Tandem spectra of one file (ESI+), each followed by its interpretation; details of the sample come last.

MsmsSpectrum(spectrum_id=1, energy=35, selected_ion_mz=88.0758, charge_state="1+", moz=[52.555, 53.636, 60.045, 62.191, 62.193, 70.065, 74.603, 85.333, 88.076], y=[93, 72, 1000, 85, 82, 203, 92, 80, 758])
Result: Main product ions: 70.065 C4H8N+, 60.045 C2H6NO+. Ion C4H10NO+, likely [M+H]+ of C4H9NO; structure open. Estimated probability 0.78. RT = 1301 s.
Candidates for C4H9NO [M+H]+, with the chance of each: N-ethylacetamide, CCNC(C)=O, p=27%; Butyramide, CCCC(N)=O, p=8%; none of these, p=65%

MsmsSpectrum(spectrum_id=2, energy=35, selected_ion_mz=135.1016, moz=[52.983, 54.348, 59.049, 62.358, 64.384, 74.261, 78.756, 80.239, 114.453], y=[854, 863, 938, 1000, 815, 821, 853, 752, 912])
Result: The ion is C6H15O3+. A better scan would help confirm this. Much of the strong signal is not assigned to this ion. RT = 1296 s

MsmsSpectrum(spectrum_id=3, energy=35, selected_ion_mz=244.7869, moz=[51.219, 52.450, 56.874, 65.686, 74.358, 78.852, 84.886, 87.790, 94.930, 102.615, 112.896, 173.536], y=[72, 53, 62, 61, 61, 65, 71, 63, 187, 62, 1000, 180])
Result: Reads as inorganic or metal-containing ion. A better scan would help confirm this. Estimated probability 0.78. RT = 1297 s

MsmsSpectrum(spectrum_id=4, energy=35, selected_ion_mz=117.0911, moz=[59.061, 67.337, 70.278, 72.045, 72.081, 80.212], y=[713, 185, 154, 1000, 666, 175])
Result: Tentative composition C6H13O2+. Much of the strong signal is not assigned to this ion. The spectrum may be mixed. RT = 1302 s

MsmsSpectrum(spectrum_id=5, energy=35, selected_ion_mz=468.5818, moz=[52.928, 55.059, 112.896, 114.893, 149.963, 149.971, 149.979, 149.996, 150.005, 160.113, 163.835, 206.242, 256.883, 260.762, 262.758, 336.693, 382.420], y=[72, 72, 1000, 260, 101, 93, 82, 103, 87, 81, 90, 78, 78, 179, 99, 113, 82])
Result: Reads as inorganic or metal-containing ion. Estimated probability 0.80. RT = 1302 s

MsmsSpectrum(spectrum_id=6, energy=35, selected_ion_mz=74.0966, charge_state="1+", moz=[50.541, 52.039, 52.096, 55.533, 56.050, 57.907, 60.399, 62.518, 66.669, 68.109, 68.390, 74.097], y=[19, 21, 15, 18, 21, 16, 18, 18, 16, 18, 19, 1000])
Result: Tentative composition C4H12N+. RT = 1299 s

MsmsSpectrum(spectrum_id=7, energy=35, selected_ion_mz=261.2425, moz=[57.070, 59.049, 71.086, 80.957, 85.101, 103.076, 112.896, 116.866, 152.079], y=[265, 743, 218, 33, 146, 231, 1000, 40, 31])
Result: Ion C15H33O3+, likely [M+H]+ of C15H32O3; structure open. Estimated probability 0.96. RT = 1299 s.
Candidates for C15H32O3 [M+H]+, with the chance of each: 1-[2-(2-methoxyethoxy)ethoxy]decane, CCCCCCCCCCOCCOCCOC, p=45%; none of these, p=55%

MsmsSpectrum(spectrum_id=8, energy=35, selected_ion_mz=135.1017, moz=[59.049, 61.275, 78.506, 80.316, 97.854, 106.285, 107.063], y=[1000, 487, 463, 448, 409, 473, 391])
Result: Ion C6H15O3+, likely [M+H]+ of C6H14O3; structure open. Much of the strong signal is not assigned to this ion. RT = 1302 s

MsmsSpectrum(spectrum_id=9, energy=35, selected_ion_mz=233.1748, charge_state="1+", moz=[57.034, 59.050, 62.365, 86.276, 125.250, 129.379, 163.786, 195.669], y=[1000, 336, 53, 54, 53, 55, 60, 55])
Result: The ion is C12H25O4+. Estimated probability 0.99. RT = 1299 s

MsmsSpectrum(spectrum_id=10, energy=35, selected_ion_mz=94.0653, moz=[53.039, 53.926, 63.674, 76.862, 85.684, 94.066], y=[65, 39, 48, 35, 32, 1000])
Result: The ion is C6H8N+. RT = 1296 s

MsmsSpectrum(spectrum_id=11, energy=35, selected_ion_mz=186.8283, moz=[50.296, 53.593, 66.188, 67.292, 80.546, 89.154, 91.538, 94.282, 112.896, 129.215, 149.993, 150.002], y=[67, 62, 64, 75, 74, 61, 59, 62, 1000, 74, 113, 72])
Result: Reads as inorganic or metal-containing ion. A better scan would help confirm this. Estimated probability 0.78. RT = 1300 s

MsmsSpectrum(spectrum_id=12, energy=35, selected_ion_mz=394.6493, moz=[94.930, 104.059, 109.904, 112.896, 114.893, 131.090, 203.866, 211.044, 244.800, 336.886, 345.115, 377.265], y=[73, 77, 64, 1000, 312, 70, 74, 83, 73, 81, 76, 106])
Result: Reads as inorganic or metal-containing ion. A better scan would help confirm this. Estimated probability 0.78. RT = 1298 s

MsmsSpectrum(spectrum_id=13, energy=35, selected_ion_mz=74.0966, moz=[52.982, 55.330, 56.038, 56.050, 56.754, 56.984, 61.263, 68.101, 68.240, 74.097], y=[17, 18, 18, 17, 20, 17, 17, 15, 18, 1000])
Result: Tentative composition C4H12N+. A better scan would help confirm this. RT = 1305 s

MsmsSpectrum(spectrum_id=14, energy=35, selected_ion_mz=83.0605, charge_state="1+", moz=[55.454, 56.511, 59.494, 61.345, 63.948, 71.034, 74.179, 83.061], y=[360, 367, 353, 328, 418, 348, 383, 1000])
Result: Tentative composition C4H7N2+. May be an in-source fragment. Much of the strong signal is not assigned to this ion. RT = 1298 s

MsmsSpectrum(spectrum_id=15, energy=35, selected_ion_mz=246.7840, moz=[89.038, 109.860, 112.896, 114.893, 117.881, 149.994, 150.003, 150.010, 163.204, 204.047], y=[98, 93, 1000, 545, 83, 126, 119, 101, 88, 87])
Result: Reads as inorganic or metal-containing ion. Estimated probability 0.80. RT = 1304 s

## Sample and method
Organism or sample type: Vibrio cholerae
Acquired on: Thermo Fusion Orbitrap
Strain: N16961 background
Method: hilic pos
Genotype: wild type
Material: bacterial cells
Run details: sample source: Bacterial origin
Title: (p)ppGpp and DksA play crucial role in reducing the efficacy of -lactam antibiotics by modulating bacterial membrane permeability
